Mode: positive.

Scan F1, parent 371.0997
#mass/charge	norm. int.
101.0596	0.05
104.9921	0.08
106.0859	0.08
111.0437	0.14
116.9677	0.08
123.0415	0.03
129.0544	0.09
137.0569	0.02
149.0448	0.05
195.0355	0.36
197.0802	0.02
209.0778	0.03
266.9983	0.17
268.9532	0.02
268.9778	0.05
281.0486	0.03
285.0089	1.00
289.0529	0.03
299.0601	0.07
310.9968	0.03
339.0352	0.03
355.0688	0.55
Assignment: Likely siloxane background ion. Confidence 0.95. RT = 80.3 min

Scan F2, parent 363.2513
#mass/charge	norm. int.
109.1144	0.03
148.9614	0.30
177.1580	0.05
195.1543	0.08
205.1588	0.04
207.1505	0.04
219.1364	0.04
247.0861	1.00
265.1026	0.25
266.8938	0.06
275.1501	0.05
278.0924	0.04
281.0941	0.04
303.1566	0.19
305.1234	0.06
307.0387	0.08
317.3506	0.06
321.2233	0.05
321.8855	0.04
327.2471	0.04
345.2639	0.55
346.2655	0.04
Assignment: Best ion formula, uncertain: C22H35O4+. A better scan would help confirm this. Much of the strong signal is not assigned to this ion. RT = 80.4 min

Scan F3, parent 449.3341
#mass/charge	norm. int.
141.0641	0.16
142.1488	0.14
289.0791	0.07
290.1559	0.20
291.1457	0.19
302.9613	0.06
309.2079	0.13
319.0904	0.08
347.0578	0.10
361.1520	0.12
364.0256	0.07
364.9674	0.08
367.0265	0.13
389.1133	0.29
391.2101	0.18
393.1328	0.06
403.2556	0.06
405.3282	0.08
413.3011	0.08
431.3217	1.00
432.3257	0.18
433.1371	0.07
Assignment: Best ion formula, uncertain: C26H45N2O4+. RT = 80.5 min

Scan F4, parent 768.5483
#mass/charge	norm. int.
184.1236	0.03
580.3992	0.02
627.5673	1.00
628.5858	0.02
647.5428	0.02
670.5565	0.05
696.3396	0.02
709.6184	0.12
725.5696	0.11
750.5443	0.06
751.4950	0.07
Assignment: Best ion formula, uncertain: C43H79NO8P+. Class: Glycerophospholipids. A better scan would help confirm this. Confidence 0.88. RT = 80.5 min

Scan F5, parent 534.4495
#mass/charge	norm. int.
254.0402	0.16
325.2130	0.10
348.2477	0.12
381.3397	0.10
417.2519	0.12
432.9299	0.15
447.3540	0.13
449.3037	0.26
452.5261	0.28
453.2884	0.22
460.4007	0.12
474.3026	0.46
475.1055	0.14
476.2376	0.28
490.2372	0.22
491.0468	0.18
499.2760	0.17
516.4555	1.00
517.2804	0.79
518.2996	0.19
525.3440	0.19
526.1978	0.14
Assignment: Best ion formula, uncertain: C33H60NO4+. A better scan would help confirm this. Much of the strong signal is not assigned to this ion. RT = 80.5 min

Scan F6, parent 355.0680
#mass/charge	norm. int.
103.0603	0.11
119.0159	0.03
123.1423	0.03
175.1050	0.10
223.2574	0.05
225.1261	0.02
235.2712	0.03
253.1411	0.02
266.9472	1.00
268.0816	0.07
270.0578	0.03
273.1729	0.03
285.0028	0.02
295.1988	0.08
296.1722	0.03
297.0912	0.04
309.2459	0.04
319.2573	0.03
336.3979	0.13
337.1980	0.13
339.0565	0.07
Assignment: Likely siloxane background ion. A better scan would help confirm this. Confidence 0.93. RT = 80.5 min

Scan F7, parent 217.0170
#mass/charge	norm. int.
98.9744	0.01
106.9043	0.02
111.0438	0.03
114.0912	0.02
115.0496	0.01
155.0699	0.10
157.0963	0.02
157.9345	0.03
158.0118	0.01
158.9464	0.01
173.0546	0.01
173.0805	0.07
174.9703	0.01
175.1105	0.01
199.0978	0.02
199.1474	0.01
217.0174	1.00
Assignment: Fragments with one fitting formula: 111.0438 C6H7O2+. RT = 80.6 min

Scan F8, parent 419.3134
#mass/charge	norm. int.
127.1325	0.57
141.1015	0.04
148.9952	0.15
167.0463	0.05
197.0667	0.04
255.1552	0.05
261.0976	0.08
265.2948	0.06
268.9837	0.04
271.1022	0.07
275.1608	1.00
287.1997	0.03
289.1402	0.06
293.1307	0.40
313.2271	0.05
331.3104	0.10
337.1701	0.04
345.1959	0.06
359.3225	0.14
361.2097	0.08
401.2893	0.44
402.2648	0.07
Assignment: Best ion formula, uncertain: C26H43O4+. A better scan would help confirm this. Much of the strong signal is not assigned to this ion. RT = 80.7 min

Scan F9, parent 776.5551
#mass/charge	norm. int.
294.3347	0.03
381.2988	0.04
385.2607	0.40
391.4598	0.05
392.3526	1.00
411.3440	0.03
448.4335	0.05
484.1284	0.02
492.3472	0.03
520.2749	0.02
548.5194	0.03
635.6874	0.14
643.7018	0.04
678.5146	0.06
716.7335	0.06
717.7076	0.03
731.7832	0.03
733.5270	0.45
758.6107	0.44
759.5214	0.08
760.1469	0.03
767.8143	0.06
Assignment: Best ion formula, uncertain: C45H79NO7P+. A better scan would help confirm this. Confidence 0.72. RT = 80.7 min

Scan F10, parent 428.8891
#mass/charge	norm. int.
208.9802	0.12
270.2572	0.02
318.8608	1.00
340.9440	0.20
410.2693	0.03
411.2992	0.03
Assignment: Ion formula C9H16Cl6O4P+; adduct and structure open. A better scan would help confirm this. RT = 80.8 min

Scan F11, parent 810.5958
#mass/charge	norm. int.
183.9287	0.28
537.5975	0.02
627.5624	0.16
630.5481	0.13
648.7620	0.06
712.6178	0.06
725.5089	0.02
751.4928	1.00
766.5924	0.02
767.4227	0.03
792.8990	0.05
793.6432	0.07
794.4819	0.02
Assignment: Best ion formula, uncertain: C46H85NO8P+. Much of the strong signal is not assigned to this ion. RT = 80.9 min

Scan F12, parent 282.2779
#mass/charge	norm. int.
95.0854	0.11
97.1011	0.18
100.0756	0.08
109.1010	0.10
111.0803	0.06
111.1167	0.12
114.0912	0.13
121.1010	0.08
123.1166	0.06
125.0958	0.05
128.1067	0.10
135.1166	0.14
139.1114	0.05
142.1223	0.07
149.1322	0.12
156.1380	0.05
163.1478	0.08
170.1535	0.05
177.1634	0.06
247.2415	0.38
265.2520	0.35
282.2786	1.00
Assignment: A weak lead: FA 18:1 amide, C18H35NO, [M+H]+. Confidence 0.50. RT = 80.9 min

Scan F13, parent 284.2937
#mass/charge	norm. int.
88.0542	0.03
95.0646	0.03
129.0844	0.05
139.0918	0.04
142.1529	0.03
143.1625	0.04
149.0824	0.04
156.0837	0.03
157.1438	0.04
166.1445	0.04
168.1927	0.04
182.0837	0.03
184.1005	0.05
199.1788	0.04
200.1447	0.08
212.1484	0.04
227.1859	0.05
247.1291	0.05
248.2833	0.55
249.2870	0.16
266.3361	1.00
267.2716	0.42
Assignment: Best ion formula, uncertain: C18H38NO+. RT = 80.9 min

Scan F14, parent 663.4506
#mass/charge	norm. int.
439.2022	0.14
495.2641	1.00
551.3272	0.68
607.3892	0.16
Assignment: [M+H]+ of C42H63O4P, probably Tris(2,4-di-tert-butylphenyl)phosphate, CC(C)(C)c1ccc(OP(=O)(Oc2ccc(C(C)(C)C)cc2C(C)(C)C)Oc2ccc(C(C)(C)C)cc2C(C)(C)C)c(C(C)(C)C)c1. Confidence 0.80. RT = 80.9 min.
Ranked candidates for C42H63O4P [M+H]+: Tris(2,4-di-tert-butylphenyl)phosphate, CC(C)(C)c1ccc(OP(=O)(Oc2ccc(C(C)(C)C)cc2C(C)(C)C)Oc2ccc(C(C)(C)C)cc2C(C)(C)C)c(C(C)(C)C)c1: 80%; tris(3,5-ditert-butylphenyl) phosphate, CC(C)(C)c1cc(OP(=O)(Oc2cc(C(C)(C)C)cc(C(C)(C)C)c2)Oc2cc(C(C)(C)C)cc(C(C)(C)C)c2)cc(C(C)(C)C)c1: 4%; none of these: 16%

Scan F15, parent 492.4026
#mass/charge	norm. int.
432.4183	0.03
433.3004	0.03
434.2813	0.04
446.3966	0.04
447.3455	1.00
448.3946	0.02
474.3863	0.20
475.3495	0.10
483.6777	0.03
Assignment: Best ion formula, uncertain: C30H54NO4+. Confidence 0.80. RT = 81.0 min

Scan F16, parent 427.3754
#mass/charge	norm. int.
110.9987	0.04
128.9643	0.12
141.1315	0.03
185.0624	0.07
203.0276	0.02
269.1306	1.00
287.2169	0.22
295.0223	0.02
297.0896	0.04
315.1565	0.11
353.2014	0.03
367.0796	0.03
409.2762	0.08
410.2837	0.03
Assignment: Ion formula C26H51O4+; adduct and structure open. A better scan would help confirm this. Much of the strong signal is not assigned to this ion. RT = 81.1 min

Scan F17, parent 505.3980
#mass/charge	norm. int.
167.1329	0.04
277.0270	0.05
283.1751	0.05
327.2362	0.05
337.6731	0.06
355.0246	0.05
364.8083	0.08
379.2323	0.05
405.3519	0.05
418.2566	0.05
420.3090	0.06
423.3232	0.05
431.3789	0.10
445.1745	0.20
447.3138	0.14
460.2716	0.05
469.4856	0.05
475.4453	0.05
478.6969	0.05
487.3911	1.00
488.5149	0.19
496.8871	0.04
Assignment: Best ion formula, uncertain: C30H53N2O4+. A better scan would help confirm this. RT = 81.1 min

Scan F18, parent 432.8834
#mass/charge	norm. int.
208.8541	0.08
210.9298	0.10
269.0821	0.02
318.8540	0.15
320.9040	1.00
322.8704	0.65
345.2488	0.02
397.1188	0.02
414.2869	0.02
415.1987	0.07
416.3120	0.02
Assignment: Likely inorganic or metal-containing ion. A better scan would help confirm this. Confidence 0.78. RT = 81.2 min

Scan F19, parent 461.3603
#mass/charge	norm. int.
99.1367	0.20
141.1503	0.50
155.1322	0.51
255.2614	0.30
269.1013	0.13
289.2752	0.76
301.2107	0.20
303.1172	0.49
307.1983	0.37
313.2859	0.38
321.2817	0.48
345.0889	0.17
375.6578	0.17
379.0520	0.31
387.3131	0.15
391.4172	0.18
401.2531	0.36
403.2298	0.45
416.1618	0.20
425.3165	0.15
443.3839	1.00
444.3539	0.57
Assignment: Best ion formula, uncertain: C29H49O4+. A better scan would help confirm this. Much of the strong signal is not assigned to this ion. RT = 81.2 min

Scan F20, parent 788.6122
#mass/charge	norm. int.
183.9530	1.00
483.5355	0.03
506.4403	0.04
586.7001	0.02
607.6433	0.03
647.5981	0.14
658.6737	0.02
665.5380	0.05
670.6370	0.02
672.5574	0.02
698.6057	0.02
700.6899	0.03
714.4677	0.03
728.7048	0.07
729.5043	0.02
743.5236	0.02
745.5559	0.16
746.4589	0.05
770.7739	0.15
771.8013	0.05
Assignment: Best ion formula, uncertain: C44H87NO8P+. RT = 81.2 min

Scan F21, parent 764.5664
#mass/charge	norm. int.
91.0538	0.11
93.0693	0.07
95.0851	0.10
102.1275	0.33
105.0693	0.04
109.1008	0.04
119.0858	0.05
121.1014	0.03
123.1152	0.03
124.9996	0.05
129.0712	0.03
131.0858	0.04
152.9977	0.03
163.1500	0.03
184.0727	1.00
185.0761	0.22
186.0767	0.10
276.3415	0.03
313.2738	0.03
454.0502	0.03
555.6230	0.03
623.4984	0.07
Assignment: Fragments with one fitting formula: 102.1275 C6H16N+, 95.0851 C7H11+, 93.0693 C7H9+, 91.0538 C7H7+. RT = 81.2 min

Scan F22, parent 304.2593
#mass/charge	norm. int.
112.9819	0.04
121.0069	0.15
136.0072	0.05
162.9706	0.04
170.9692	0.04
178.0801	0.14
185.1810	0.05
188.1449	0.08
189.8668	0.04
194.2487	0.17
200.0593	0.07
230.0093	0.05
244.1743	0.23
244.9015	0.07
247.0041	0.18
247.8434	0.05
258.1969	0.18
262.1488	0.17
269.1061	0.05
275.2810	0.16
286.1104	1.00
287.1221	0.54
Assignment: Ion formula C18H35NNaO+; adduct and structure open. Another ion of the same compound would help confirm this. Much of the strong signal is not assigned to this ion. RT = 81.2 min

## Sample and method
Organism or sample type: Mus musculus
Instrument: LTQ Orbitrap Velos
Sample metadata: extract: MPLEx chloroform/methanol, lipid phase; time: 6 days; strain: C57BL/6J; method: LC-MS/MS lipidomics, positive mode, C18 150 mm; treatment: wild-type West Nile virus; material: brain cortex
Project: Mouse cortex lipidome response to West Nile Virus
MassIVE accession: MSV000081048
